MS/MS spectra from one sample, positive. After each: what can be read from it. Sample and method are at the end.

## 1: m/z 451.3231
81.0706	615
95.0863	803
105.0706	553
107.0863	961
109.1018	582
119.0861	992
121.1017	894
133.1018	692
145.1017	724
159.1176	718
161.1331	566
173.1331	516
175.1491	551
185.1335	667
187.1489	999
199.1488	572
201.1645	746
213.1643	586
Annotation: Fragments with one fitting formula: 173.1331 C13H17+, 161.1331 C12H17+, 119.0861 C9H11+, 109.1018 C8H13+. Formula: undetermined. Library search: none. Retention 4.3 min.

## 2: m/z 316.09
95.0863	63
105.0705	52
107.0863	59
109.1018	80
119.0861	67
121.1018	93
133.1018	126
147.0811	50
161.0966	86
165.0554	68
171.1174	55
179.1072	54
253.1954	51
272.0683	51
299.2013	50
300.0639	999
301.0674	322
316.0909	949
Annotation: Likely formula C17H14O6 ([M+H]+, ion C17H15O6+). The selected precursor is its M+1 isotope peak. Confidence 0.71. Retention 4.3 min.

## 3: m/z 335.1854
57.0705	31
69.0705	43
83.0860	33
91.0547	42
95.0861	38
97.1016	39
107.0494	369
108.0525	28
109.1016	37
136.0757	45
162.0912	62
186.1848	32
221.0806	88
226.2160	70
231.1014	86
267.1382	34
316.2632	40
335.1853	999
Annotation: Fragments with one fitting formula: 136.0757 C8H10NO+, 109.1016 C8H13+, 107.0494 C7H7O+, 97.1016 C7H13+, 95.0861 C7H11+, 91.0547 C7H7+, 83.0860 C6H11+, 69.0705 C5H9+, 57.0705 C4H9+. Formula: undetermined. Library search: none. Retention 4.4 min.

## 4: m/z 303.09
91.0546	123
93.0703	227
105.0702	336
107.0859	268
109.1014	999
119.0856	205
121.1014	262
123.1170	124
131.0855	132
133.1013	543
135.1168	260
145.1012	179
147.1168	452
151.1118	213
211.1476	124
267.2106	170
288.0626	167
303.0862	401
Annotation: Fragments with one fitting formula: 151.1118 C10H15O+, 131.0855 C10H11+, 119.0856 C9H11+, 109.1014 C8H13+, 107.0859 C8H11+, 105.0702 C8H9+, 93.0703 C7H9+, 91.0546 C7H7+. Formula: undetermined. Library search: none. Retention 4.4 min.

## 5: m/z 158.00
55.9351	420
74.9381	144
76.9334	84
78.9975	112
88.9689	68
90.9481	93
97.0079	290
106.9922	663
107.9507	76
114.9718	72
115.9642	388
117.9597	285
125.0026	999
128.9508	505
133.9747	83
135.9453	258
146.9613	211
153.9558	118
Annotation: Likely inorganic or metal-containing ion. Confidence 0.80. Retention 4.4 min.

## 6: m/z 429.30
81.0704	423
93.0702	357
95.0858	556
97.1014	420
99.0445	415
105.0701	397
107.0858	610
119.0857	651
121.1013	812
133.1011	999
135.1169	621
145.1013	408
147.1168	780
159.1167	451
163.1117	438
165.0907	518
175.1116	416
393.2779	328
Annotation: Fragments with one fitting formula: 163.1117 C11H15O+, 119.0857 C9H11+, 107.0858 C8H11+, 105.0701 C8H9+, 99.0445 C5H7O2+, 97.1014 C7H13+, 95.0858 C7H11+, 93.0702 C7H9+, 81.0704 C6H9+. Formula: undetermined. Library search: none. Retention 4.4 min.

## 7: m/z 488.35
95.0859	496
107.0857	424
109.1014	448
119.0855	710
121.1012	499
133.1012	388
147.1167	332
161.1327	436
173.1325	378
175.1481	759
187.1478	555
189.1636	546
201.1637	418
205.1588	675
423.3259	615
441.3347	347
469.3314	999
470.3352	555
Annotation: Fragments with one fitting formula: 173.1325 C13H17+, 161.1327 C12H17+, 119.0855 C9H11+, 109.1014 C8H13+, 107.0857 C8H11+, 95.0859 C7H11+. Formula: undetermined. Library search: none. Retention 4.4 min.

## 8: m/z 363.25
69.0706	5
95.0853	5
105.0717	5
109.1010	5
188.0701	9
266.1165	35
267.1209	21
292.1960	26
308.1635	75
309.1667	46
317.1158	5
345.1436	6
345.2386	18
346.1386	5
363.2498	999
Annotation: Fragments with one fitting formula: 109.1010 C8H13+, 95.0853 C7H11+. Formula: undetermined. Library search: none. Retention 4.4 min.

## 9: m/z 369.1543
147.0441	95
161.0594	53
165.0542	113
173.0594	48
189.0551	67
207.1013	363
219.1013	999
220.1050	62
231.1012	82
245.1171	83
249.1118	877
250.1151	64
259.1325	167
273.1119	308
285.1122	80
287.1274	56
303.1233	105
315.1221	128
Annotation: Formula: undetermined. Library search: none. Retention 4.5 min.

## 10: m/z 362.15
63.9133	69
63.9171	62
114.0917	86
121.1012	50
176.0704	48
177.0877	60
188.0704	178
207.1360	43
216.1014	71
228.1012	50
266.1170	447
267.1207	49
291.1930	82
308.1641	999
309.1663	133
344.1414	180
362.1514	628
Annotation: Fragments with one fitting formula: 114.0917 C6H12NO+. Formula: undetermined. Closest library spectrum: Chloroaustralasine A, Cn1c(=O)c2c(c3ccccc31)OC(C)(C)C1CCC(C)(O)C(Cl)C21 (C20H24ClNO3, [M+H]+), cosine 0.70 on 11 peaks; too weak to name it. Retention 4.5 min.

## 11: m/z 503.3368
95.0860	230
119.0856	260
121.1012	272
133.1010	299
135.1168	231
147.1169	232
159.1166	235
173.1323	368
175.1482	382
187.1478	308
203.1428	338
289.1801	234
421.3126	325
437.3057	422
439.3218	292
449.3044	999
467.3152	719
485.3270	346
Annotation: Fragments with one fitting formula: 173.1323 C13H17+, 119.0856 C9H11+, 95.0860 C7H11+. Formula: undetermined. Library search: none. Retention 4.5 min.

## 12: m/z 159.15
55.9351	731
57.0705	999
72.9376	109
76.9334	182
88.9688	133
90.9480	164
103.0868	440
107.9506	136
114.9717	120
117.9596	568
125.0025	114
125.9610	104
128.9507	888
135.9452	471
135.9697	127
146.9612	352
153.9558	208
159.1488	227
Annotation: Fragments with one fitting formula: 103.0868 C4H11N2O+, 57.0705 C4H9+. Formula: undetermined. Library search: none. Retention 4.5 min.

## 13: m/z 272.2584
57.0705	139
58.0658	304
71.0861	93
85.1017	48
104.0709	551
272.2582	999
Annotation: Fragments with one fitting formula: 104.0709 C4H10NO2+, 85.1017 C6H13+, 71.0861 C5H11+. Formula: undetermined. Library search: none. Retention 4.5 min.

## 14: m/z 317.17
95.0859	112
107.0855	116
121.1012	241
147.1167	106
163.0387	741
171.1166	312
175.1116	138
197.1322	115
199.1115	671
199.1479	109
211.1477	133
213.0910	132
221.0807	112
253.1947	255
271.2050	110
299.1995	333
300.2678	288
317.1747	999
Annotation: Fragments with one fitting formula: 107.0855 C8H11+, 95.0859 C7H11+. Formula: undetermined. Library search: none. Retention 4.6 min.

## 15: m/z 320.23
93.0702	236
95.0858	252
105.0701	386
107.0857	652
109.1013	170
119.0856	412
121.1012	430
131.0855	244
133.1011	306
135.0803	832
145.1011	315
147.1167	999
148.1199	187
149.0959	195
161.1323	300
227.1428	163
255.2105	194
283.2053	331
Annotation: Best ion formula, uncertain: C20H31O3+. The selected precursor is its M+1 isotope peak. Confidence 0.90. Retention 4.6 min.

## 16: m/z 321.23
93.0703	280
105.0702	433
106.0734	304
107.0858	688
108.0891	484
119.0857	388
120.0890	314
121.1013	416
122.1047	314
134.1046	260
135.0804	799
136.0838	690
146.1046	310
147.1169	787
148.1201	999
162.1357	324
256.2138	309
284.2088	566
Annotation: Fragments with one fitting formula: 119.0857 C9H11+, 107.0858 C8H11+, 105.0702 C8H9+, 93.0703 C7H9+. Formula: undetermined. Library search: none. Retention 4.6 min.

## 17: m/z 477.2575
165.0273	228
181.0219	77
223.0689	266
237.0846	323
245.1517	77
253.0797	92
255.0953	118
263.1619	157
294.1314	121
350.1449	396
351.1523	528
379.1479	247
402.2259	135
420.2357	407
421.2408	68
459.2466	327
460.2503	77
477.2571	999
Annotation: Formula: undetermined. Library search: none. Retention 4.6 min.

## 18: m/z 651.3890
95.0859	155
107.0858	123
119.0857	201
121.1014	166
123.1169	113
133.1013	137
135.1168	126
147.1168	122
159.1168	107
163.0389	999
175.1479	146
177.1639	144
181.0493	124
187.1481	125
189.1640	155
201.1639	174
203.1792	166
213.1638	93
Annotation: Fragments with one fitting formula: 119.0857 C9H11+, 107.0858 C8H11+, 95.0859 C7H11+. Formula: undetermined. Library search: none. Retention 4.6 min.

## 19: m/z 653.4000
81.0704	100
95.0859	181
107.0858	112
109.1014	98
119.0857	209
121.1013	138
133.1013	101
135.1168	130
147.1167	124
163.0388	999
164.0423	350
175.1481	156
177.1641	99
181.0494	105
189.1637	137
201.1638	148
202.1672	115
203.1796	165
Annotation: Fragments with one fitting formula: 119.0857 C9H11+, 109.1014 C8H13+, 107.0858 C8H11+, 95.0859 C7H11+, 81.0704 C6H9+. Formula: undetermined. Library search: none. Retention 4.6 min.

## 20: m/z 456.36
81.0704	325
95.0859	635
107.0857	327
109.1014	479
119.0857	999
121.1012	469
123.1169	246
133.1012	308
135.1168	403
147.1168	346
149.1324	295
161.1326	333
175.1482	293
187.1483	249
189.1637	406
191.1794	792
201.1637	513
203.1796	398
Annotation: Fragments with one fitting formula: 161.1326 C12H17+, 149.1324 C11H17+, 119.0857 C9H11+, 109.1014 C8H13+, 107.0857 C8H11+, 95.0859 C7H11+, 81.0704 C6H9+. Formula: undetermined. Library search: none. Retention 4.6 min.

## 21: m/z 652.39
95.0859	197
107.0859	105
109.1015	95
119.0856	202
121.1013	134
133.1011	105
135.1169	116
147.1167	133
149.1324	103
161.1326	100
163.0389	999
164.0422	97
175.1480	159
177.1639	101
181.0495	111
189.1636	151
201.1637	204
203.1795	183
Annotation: Best ion formula, uncertain: C39H55O8+. The selected precursor is its M+1 isotope peak. Confidence 0.75. Retention 4.7 min.

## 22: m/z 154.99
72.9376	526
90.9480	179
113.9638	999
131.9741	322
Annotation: Likely inorganic or metal-containing ion. Confidence 0.80. Retention 4.7 min.

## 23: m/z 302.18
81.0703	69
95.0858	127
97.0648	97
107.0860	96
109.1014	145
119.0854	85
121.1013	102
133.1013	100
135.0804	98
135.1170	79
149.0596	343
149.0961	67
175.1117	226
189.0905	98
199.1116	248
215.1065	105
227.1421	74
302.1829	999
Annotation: Fragments with one fitting formula: 109.1014 C8H13+, 107.0860 C8H11+, 97.0648 C6H9O+, 95.0858 C7H11+, 81.0703 C6H9+. Formula: undetermined. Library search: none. Retention 4.7 min.

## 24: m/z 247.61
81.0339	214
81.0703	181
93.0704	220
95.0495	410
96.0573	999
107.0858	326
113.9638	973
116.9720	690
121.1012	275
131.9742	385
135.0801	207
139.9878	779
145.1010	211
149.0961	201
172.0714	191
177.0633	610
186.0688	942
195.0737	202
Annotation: Formula: undetermined. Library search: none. Retention 4.8 min.

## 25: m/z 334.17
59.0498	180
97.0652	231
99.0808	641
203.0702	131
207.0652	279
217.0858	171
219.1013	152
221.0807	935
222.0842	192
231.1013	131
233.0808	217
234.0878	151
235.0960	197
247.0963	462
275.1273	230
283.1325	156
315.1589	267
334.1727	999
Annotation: Reads as calcium adduct ion (CaC14H31N2O2Cl+). Confidence 0.63. Retention 4.8 min.

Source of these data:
Organism: Euphorbiaceae
MS platform: Q-Exactive Plus
Preparation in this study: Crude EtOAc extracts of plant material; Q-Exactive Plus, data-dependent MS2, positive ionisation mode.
Material: plant crude extract
Method: Q-Exactive Plus, ddMS2, positive mode
Setting: New Caledonia
Extract: ethyl acetate
Study: New Caledonian Euphorbiaceae part1
Tags: euphorbiaceae, new-caledonia
Accession: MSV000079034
